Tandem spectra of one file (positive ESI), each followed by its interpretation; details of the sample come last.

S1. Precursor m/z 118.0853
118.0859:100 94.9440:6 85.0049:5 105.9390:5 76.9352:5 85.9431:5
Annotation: Ion formula probably C5H12NO2+. Retention time: 11.3 min.

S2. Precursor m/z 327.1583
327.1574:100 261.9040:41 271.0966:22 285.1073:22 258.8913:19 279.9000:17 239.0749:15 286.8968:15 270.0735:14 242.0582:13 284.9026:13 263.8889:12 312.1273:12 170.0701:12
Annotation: Ion formula probably C20H23O4+. Some main peaks are unassigned, so the spectrum may be mixed. Retention time: 11.3 min.

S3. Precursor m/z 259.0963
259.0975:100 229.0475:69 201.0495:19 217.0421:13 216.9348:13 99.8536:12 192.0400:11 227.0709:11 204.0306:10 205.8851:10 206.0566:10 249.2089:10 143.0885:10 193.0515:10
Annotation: Ion formula probably C15H15O4+. Retention time: 11.3 min.

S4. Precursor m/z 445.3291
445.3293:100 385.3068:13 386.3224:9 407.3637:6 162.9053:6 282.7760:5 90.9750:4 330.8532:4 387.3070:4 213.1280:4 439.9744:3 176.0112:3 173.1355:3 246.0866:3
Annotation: Precursor loses C2H4O2 to 385.3068. Formula: undetermined. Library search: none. Retention time: 11.4 min.

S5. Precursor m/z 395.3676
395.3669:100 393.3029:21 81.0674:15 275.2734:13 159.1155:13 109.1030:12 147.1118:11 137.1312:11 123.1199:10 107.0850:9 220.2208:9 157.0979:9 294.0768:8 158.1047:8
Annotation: Ion formula probably C29H47+. A better scan would help confirm this. Retention time: 11.3 min.

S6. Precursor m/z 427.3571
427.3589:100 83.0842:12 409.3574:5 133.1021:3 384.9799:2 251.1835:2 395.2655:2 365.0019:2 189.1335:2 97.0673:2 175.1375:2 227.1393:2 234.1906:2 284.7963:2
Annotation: Ion formula probably C29H47O2+. Retention time: 11.4 min.

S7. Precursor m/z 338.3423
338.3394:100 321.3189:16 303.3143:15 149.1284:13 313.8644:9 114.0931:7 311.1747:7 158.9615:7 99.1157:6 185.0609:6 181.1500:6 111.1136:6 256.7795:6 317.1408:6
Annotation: Ion formula probably C22H44NO+. Retention time: 11.3 min.

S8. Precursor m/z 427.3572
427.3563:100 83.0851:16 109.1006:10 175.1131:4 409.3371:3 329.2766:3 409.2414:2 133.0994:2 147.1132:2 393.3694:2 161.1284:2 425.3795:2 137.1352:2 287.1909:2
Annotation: Ion formula probably C29H47O2+. Retention time: 11.4 min.
Peak assignments: 427.3563 precursor | 133.0994 C10H13+ | 109.1006 C8H13+ | 83.0851 C6H11+
Structure candidates for C29H46O2 [M+H]+, most likely first: CCC(C=CC(C)C1CCC2C3C=CC4(O)CC(=O)CCC4(C)C3CCC12C)C(C)C: 14% | CCC(C)=C(C)CCC(C)C1CCC2C3C(=O)C=C4CC(O)CCC4(C)C3CCC12C: 10% | 7-Oxostigmasterol, CCC(C=CC(C)C1CCC2C3C(=O)C=C4CC(O)CCC4(C)C3CCC12C)C(C)C: 10% | C=C(C)C(CC)CCC(C)C1CCC2C3C(=O)C=C4CC(O)CCC4(C)C3CCC12C: 6% | none of these: 60%

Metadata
Source: Citrus sinensis
Acquired on: maXis 4G
Preparation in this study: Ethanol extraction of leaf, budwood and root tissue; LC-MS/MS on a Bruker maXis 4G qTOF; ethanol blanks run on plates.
Sample metadata: material: Roots; genotype: rootstock 897 (Cleo x Flying Dragon Trifoliate); strain: Ruby Red scion; extract: ethanol; health: Sick; disease rating: 4; setting: orchard grove
Title: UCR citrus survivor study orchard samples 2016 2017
